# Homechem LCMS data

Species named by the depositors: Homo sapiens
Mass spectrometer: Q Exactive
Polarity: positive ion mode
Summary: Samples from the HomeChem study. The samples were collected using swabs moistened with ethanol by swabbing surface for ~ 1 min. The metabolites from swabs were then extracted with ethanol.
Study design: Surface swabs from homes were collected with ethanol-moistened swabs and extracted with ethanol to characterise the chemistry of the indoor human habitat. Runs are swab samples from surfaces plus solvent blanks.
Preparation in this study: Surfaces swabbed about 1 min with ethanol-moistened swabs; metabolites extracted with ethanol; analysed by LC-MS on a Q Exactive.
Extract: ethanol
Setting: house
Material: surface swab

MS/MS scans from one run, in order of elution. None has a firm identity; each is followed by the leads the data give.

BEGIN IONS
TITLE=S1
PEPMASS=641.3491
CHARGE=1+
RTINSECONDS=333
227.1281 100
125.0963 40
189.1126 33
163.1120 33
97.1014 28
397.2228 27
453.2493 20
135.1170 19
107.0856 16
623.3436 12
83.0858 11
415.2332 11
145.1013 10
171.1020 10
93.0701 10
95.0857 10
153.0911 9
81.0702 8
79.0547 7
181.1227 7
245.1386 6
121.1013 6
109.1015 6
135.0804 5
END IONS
Small ions: 171.1020 C9H15O3+, 163.1120 C11H15O+, 145.1013 C11H13+, 135.1170 C10H15+, 109.1015 C8H13+, 107.0856 C8H11+, 97.1014 C7H13+, 95.0857 C7H11+, 93.0701 C7H9+, 83.0858 C6H11+, 81.0702 C6H9+, 79.0547 C6H7+. Tentative formulas, best first: C31H54NaO12+ 0.12.

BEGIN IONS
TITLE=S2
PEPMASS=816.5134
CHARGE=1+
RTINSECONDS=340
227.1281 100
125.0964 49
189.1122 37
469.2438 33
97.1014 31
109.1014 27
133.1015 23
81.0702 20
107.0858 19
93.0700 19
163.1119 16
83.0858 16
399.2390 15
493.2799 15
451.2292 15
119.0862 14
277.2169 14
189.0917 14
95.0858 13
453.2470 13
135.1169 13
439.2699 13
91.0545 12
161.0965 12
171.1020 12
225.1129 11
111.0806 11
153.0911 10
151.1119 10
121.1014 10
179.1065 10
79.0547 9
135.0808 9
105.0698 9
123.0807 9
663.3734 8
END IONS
Ion formula probably C42H74NO14+. Estimated probability 0.63.
Peaks:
493.2799: C27H41O8+
469.2438: C24H37O9+
439.2699: C24H39O7+
399.2390: C21H35O7+
277.2169: C18H29O2+
227.1281: C12H19O4+
225.1129: C12H17O4+
189.1122: C9H17O4+
189.0917: C12H13O2+
179.1065: C11H15O2+
171.1020: C9H15O3+
163.1119: C11H15O+
161.0965: C11H13O+
153.0911: C9H13O2+
151.1119: C10H15O+
135.1169: C10H15+
133.1015: C10H13+
119.0862: C9H11+
111.0806: C7H11O+
109.1014: C8H13+
107.0858: C8H11+
105.0698: C8H9+
97.1014: C7H13+
95.0858: C7H11+
93.0700: C7H9+
91.0545: C7H7+
83.0858: C6H11+
81.0702: C6H9+
79.0547: C6H7+

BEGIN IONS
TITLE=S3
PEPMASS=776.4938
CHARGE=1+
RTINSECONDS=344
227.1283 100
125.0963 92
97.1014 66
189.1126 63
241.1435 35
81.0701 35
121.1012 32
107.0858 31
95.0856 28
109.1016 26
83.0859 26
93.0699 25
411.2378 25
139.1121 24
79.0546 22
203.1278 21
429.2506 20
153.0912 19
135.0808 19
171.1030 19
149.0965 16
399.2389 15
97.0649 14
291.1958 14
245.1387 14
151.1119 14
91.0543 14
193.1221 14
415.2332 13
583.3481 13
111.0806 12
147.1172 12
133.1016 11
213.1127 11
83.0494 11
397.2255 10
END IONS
Small ions: 151.1119 C10H15O+, 149.0965 C10H13O+, 147.1172 C11H15+, 139.1121 C9H15O+, 133.1016 C10H13+, 111.0806 C7H11O+, 109.1016 C8H13+, 107.0858 C8H11+, 97.1014 C7H13+, 97.0649 C6H9O+, 95.0856 C7H11+, 93.0699 C7H9+, 91.0543 C7H7+, 83.0859 C6H11+, 83.0494 C5H7O+, 81.0701 C6H9+, 79.0546 C6H7+.

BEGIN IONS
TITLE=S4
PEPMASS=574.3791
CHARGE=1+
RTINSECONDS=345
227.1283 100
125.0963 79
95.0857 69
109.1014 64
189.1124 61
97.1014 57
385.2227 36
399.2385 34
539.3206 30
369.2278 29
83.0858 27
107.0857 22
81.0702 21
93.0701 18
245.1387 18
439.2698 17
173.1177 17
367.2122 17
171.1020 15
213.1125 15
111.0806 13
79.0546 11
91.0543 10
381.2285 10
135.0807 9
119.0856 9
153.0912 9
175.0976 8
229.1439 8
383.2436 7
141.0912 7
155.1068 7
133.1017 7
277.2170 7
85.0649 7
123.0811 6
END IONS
Ion formula probably C27H52N5O8+. The call may need more than this one scan. Estimated probability 0.56.
Peaks:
439.2698: C24H39O7+
399.2385: C21H35O7+
385.2227: C20H33O7+
383.2436: C21H35O6+
381.2285: C21H33O6+
369.2278: C20H33O6+
367.2122: C20H31O6+
277.2170: C18H29O2+
245.1387: C12H21O5+
229.1439: C12H21O4+
227.1283: C12H19O4+
213.1125: C11H17O4+
189.1124: C9H17O4+
173.1177: C9H17O3+
171.1020: C9H15O3+
155.1068: C9H15O2+
153.0912: C9H13O2+
141.0912: C8H13O2+
133.1017: C10H13+
119.0856: C9H11+
111.0806: C7H11O+
109.1014: C8H13+
107.0857: C8H11+
97.1014: C7H13+
95.0857: C7H11+
93.0701: C7H9+
91.0543: C7H7+
85.0649: C5H9O+
83.0858: C6H11+
81.0702: C6H9+
79.0546: C6H7+

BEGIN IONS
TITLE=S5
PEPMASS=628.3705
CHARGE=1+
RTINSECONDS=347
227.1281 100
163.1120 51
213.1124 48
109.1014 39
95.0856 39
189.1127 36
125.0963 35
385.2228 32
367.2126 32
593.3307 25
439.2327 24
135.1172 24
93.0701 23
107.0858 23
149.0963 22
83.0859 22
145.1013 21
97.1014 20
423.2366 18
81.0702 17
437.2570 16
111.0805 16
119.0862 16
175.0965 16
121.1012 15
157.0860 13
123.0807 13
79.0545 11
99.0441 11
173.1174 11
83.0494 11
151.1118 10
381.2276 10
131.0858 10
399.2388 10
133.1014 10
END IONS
Ion formula probably C30H55NNaO11+. Another ion of the same compound would help confirm this. Estimated probability 0.78.
Peaks:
439.2327: C21H36NaO8+
423.2366: C21H36NaO7+
399.2388: C21H35O7+
385.2228: C20H33O7+
381.2276: C21H33O6+
367.2126: C20H31O6+
227.1281: C12H19O4+
213.1124: C11H17O4+
189.1127: C9H17O4+
175.0965: C8H15O4+
173.1174: C9H17O3+
163.1120: C11H15O+
157.0860: C8H13O3+
151.1118: C10H15O+
149.0963: C10H13O+
145.1013: C11H13+
135.1172: C10H15+
133.1014: C10H13+
131.0858: C10H11+
119.0862: C9H11+
111.0805: C7H11O+
109.1014: C8H13+
107.0858: C8H11+
99.0441: C5H7O2+
97.1014: C7H13+
95.0856: C7H11+
93.0701: C7H9+
83.0859: C6H11+
83.0494: C5H7O+
81.0702: C6H9+
79.0545: C6H7+

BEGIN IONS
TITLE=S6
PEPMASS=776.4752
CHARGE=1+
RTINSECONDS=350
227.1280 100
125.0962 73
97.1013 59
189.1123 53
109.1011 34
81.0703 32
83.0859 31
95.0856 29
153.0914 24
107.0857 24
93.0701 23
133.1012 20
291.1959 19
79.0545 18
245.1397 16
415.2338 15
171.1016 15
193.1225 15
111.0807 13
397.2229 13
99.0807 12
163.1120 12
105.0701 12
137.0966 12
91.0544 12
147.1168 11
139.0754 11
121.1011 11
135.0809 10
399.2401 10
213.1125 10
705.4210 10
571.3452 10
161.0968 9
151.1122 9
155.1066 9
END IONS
Ion formula probably C37H71NNaO14+. Another ion of the same compound would help confirm this. Estimated probability 0.52.
Peaks:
571.3452: C28H52NaO10+
415.2338: C21H35O8+
399.2401: C21H35O7+
397.2229: C21H33O7+
291.1959: C18H27O3+
245.1397: C12H21O5+
227.1280: C12H19O4+
213.1125: C11H17O4+
193.1225: C12H17O2+
189.1123: C9H17O4+
171.1016: C9H15O3+
163.1120: C11H15O+
161.0968: C11H13O+
155.1066: C9H15O2+
153.0914: C9H13O2+
151.1122: C10H15O+
147.1168: C11H15+
139.0754: C8H11O2+
137.0966: C9H13O+
133.1012: C10H13+
111.0807: C7H11O+
109.1011: C8H13+
107.0857: C8H11+
105.0701: C8H9+
99.0807: C6H11O+
97.1013: C7H13+
95.0856: C7H11+
93.0701: C7H9+
91.0544: C7H7+
83.0859: C6H11+
81.0703: C6H9+
79.0545: C6H7+

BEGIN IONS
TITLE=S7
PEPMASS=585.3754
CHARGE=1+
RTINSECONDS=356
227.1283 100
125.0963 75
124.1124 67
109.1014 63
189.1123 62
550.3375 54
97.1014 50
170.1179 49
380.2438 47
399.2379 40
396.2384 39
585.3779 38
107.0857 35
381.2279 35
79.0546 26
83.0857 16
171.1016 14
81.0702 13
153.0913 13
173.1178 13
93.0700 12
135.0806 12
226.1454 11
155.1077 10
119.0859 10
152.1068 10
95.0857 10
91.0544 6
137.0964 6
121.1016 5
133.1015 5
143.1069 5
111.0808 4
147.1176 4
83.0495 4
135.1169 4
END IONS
Likely formula C30H49NO9 ([M+NH4]+, ion C30H53N2O9+). Estimated probability 0.84.
Peaks:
585.3779: precursor
550.3375: C30H48NO8+ (H2O + NH3 lost)
399.2379: C21H35O7+
396.2384: C21H34NO6+
381.2279: C21H33O6+
380.2438: C21H34NO5+
227.1283: C12H19O4+
189.1123: C9H17O4+
173.1178: C9H17O3+
171.1016: C9H15O3+
170.1179: C9H16NO2+
155.1077: C9H15O2+
153.0913: C9H13O2+
152.1068: C9H14NO+
147.1176: C11H15+
143.1069: C8H15O2+
137.0964: C9H13O+
135.1169: C10H15+
133.1015: C10H13+
124.1124: C8H14N+
119.0859: C9H11+
111.0808: C7H11O+
109.1014: C8H13+
107.0857: C8H11+
97.1014: C7H13+
95.0857: C7H11+
93.0700: C7H9+
91.0544: C7H7+
83.0857: C6H11+
83.0495: C5H7O+
81.0702: C6H9+
79.0546: C6H7+

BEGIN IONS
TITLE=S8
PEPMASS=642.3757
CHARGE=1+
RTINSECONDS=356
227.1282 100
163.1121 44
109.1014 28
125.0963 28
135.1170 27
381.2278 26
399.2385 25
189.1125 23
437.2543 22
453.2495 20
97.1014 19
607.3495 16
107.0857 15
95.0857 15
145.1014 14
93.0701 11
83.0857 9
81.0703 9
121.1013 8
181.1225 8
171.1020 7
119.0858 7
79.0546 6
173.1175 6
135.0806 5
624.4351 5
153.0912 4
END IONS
Small ions: 173.1175 C9H17O3+, 171.1020 C9H15O3+, 163.1121 C11H15O+, 145.1014 C11H13+, 135.1170 C10H15+, 119.0858 C9H11+, 109.1014 C8H13+, 107.0857 C8H11+, 97.1014 C7H13+, 95.0857 C7H11+, 93.0701 C7H9+, 83.0857 C6H11+, 81.0703 C6H9+, 79.0546 C6H7+. Tentative formulas, best first: C35H52N3O8+ 0.28.

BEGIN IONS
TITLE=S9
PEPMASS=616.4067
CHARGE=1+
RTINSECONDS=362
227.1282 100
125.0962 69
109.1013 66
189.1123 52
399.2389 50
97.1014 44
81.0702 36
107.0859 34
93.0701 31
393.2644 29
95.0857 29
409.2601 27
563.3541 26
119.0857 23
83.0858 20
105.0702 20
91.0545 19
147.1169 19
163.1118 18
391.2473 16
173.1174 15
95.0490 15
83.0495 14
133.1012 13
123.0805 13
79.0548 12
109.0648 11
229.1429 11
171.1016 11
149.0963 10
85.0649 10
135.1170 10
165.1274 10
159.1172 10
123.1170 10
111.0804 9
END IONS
Ion formula probably C32H58NO10+. Another ion of the same compound would help confirm this. Estimated probability 0.79.
Peaks:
409.2601: C23H37O6+
399.2389: C21H35O7+
393.2644: C23H37O5+
229.1429: C12H21O4+
227.1282: C12H19O4+
189.1123: C9H17O4+
173.1174: C9H17O3+
171.1016: C9H15O3+
165.1274: C11H17O+
163.1118: C11H15O+
159.1172: C12H15+
149.0963: C10H13O+
147.1169: C11H15+
135.1170: C10H15+
133.1012: C10H13+
123.1170: C9H15+
119.0857: C9H11+
111.0804: C7H11O+
109.1013: C8H13+
109.0648: C7H9O+
107.0859: C8H11+
105.0702: C8H9+
97.1014: C7H13+
95.0857: C7H11+
95.0490: C6H7O+
93.0701: C7H9+
91.0545: C7H7+
85.0649: C5H9O+
83.0858: C6H11+
83.0495: C5H7O+
81.0702: C6H9+
79.0548: C6H7+

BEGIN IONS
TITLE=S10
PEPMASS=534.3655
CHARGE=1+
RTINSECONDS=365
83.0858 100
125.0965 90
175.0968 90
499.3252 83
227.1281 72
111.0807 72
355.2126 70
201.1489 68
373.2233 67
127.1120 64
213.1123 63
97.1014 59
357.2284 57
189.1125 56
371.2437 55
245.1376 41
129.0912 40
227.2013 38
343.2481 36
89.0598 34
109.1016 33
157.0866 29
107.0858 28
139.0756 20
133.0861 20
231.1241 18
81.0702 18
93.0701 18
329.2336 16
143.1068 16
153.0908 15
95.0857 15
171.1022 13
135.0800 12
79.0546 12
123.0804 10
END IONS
Ion formula probably C27H52NO9+.
Peaks:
499.3252: C27H47O8+ (H2O + NH3 lost)
373.2233: C19H33O7+
371.2437: C20H35O6+
357.2284: C19H33O6+
343.2481: C19H35O5+
329.2336: C18H33O5+
231.1241: C11H19O5+
227.2013: C14H27O2+
227.1281: C12H19O4+
213.1123: C11H17O4+
201.1489: C11H21O3+
189.1125: C9H17O4+
175.0968: C8H15O4+
171.1022: C9H15O3+
157.0866: C8H13O3+
153.0908: C9H13O2+
143.1068: C8H15O2+
139.0756: C8H11O2+
133.0861: C6H13O3+
129.0912: C7H13O2+
127.1120: C8H15O+
111.0807: C7H11O+
109.1016: C8H13+
107.0858: C8H11+
97.1014: C7H13+
95.0857: C7H11+
93.0701: C7H9+
89.0598: C4H9O2+
83.0858: C6H11+
81.0702: C6H9+
79.0546: C6H7+

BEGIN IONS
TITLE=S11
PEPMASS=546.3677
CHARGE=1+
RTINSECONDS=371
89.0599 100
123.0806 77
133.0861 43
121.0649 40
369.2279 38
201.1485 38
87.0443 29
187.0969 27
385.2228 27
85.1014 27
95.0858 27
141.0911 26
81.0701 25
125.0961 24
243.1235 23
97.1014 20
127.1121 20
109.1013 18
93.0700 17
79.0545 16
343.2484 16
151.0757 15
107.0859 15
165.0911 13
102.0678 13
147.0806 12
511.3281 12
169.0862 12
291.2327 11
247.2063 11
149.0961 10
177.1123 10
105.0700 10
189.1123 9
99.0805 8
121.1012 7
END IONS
Small ions: 149.0961 C10H13O+, 141.0911 C8H13O2+, 133.0861 C6H13O3+, 127.1121 C8H15O+, 121.0649 C8H9O+, 109.1013 C8H13+, 107.0859 C8H11+, 105.0700 C8H9+, 99.0805 C6H11O+, 97.1014 C7H13+, 95.0858 C7H11+, 93.0700 C7H9+, 89.0599 C4H9O2+, 87.0443 C4H7O2+, 85.1014 C6H13+, 81.0701 C6H9+, 79.0545 C6H7+. Often a marker: 133.0861 (polyethylene glycol unit), 89.0599 (polyethylene glycol unit); isomers are possible.

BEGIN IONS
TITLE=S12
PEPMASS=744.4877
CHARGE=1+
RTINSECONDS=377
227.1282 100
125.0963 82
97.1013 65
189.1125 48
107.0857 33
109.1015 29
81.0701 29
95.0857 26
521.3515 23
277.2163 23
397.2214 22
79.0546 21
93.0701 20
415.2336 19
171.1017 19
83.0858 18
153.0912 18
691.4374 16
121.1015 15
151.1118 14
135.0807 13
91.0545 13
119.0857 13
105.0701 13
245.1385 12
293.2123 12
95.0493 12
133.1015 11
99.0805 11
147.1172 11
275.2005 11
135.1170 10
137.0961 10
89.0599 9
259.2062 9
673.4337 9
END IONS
Ion formula probably C37H71NNaO12+. Another ion of the same compound would help confirm this. Estimated probability 0.66.
Peaks:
415.2336: C21H35O8+
293.2123: C18H29O3+
277.2163: C18H29O2+
275.2005: C18H27O2+
259.2062: C18H27O+
245.1385: C12H21O5+
227.1282: C12H19O4+
189.1125: C9H17O4+
171.1017: C9H15O3+
153.0912: C9H13O2+
151.1118: C10H15O+
147.1172: C11H15+
137.0961: C9H13O+
135.1170: C10H15+
133.1015: C10H13+
119.0857: C9H11+
109.1015: C8H13+
107.0857: C8H11+
105.0701: C8H9+
99.0805: C6H11O+
97.1013: C7H13+
95.0857: C7H11+
95.0493: C6H7O+
93.0701: C7H9+
91.0545: C7H7+
89.0599: C4H9O2+
83.0858: C6H11+
81.0701: C6H9+
79.0546: C6H7+

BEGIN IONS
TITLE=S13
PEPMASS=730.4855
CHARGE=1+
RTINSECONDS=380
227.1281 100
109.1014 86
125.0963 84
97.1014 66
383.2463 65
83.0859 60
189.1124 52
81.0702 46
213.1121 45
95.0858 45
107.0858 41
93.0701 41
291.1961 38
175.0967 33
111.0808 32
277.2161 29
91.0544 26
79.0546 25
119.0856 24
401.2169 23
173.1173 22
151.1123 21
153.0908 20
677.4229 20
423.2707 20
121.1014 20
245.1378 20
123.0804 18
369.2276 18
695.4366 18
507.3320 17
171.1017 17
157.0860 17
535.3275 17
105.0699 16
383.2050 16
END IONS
Small ions: 171.1017 C9H15O3+, 157.0860 C8H13O3+, 151.1123 C10H15O+, 119.0856 C9H11+, 111.0808 C7H11O+, 109.1014 C8H13+, 107.0858 C8H11+, 105.0699 C8H9+, 97.1014 C7H13+, 95.0858 C7H11+, 93.0701 C7H9+, 91.0544 C7H7+, 83.0859 C6H11+, 81.0702 C6H9+, 79.0546 C6H7+. Often a marker: 91.0544 (benzyl or tropylium); isomers are possible. Tentative formulas, best first: C49H64NO4+ 0.19.

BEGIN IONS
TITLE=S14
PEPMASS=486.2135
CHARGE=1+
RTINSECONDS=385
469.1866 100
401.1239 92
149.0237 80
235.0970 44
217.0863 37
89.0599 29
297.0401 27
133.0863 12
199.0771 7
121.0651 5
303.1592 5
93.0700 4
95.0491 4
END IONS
Likely formula C26H28O8 ([M+NH4]+, ion C26H32NO8+). Estimated probability 0.75.
Possible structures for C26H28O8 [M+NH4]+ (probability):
CC1(C)COC(=O)c2cccc(c2)C(=O)OCC(C)(C)COC(=O)c2cccc(c2)C(=O)OC1 (17%)
CC1(C)COC(=O)c2ccc(cc2)C(=O)OCC(C)(C)COC(=O)c2ccc(cc2)C(=O)OC1 (16%)
O=C1OCCCCCOC(=O)c2ccc(cc2)C(=O)OCCCCCOC(=O)c2ccc1cc2 (15%)
CC1(C)COC(=O)c2ccccc2C(=O)OCC(C)(C)COC(=O)c2ccccc2C(=O)OC1 (4%)
none of these (48%)
Peaks:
469.1866: C26H29O8+ (NH3 lost)
401.1239: C21H21O8+ (C5H11N lost)
303.1592: C18H23O4+
297.0401: C16H9O6+
235.0970: C13H15O4+
217.0863: C13H13O3+
149.0237: C8H5O3+
133.0863: C6H13O3+
121.0651: C8H9O+
95.0491: C6H7O+
93.0700: C7H9+
89.0599: C4H9O2+

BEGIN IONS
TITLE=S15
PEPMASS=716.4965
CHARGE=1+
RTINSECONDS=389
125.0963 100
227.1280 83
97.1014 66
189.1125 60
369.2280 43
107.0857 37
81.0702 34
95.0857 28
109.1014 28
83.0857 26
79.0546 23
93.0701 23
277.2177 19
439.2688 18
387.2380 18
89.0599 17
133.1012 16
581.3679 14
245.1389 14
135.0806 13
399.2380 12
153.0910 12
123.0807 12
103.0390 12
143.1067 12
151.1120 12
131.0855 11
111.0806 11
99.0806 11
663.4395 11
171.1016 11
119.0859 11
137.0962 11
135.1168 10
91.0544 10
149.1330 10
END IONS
Likely formula C38H66O11 ([M+NH4]+, ion C38H70NO11+). Estimated probability 0.83.
Peaks:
439.2688: C24H39O7+
399.2380: C21H35O7+
387.2380: C20H35O7+
369.2280: C20H33O6+
277.2177: C18H29O2+
245.1389: C12H21O5+
227.1280: C12H19O4+
189.1125: C9H17O4+
171.1016: C9H15O3+
153.0910: C9H13O2+
151.1120: C10H15O+
149.1330: C11H17+
143.1067: C8H15O2+
137.0962: C9H13O+
135.1168: C10H15+
133.1012: C10H13+
131.0855: C10H11+
119.0859: C9H11+
111.0806: C7H11O+
109.1014: C8H13+
107.0857: C8H11+
103.0390: C4H7O3+
99.0806: C6H11O+
97.1014: C7H13+
95.0857: C7H11+
93.0701: C7H9+
91.0544: C7H7+
83.0857: C6H11+
81.0702: C6H9+
79.0546: C6H7+

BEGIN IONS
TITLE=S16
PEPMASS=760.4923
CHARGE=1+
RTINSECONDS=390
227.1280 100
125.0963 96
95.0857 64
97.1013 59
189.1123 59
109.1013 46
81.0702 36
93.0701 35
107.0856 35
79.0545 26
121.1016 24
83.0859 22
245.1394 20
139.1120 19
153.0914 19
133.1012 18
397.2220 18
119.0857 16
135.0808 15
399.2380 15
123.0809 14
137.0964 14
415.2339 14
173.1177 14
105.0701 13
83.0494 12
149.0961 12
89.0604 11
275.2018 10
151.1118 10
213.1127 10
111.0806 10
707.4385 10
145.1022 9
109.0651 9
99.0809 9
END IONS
Small ions: 173.1177 C9H17O3+, 151.1118 C10H15O+, 149.0961 C10H13O+, 139.1120 C9H15O+, 137.0964 C9H13O+, 133.1012 C10H13+, 119.0857 C9H11+, 111.0806 C7H11O+, 109.1013 C8H13+, 109.0651 C7H9O+, 107.0856 C8H11+, 105.0701 C8H9+, 99.0809 C6H11O+, 97.1013 C7H13+, 95.0857 C7H11+, 93.0701 C7H9+, 89.0604 C4H9O2+, 83.0859 C6H11+, 83.0494 C5H7O+, 81.0702 C6H9+, 79.0545 C6H7+.
